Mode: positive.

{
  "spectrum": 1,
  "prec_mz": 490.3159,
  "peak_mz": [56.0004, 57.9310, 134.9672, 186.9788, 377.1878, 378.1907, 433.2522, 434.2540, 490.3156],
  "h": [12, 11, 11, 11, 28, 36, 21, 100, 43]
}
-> Ion formula C29H46O4P+; adduct and structure open. What was isolated is the M+1 isotope of that ion. It comes off at 27.6 min. CE 23.

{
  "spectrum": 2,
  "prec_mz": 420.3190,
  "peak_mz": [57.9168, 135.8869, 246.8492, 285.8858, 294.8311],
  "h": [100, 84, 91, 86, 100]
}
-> Tentative composition C26H43O4+. What was isolated is the M+1 isotope of that ion. The spectrum may be mixed. It comes off at 28.3 min. CE 23.

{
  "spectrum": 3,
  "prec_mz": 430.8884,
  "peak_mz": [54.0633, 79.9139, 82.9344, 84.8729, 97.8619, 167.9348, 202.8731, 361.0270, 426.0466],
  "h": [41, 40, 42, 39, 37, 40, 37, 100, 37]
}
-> Likely inorganic or metal-containing ion. Estimated probability 0.65. It comes off at 28.4 min. CE 23.

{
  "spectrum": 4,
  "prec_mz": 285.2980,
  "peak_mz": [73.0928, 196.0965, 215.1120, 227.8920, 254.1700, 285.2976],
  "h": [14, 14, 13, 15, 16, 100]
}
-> Tentative composition C18H38NO+. What was isolated is the M+1 isotope of that ion. The spectrum may be mixed. It comes off at 29.3 min. CE 23.

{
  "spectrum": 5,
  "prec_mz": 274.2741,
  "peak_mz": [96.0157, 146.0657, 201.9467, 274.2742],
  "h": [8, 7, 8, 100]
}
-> Tentative composition C16H36NO2+. It comes off at 30.0 min. CE 23.

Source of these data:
Species: Homo sapiens
Acquired on: Thermo Orbitrap Exploris 240
Sample metadata: strain: HFF-hTERT fibroblasts; material: cultured fibroblast cells; treatment: mock infection; time: 24 hours post infection; infection status: Uninfected
Study: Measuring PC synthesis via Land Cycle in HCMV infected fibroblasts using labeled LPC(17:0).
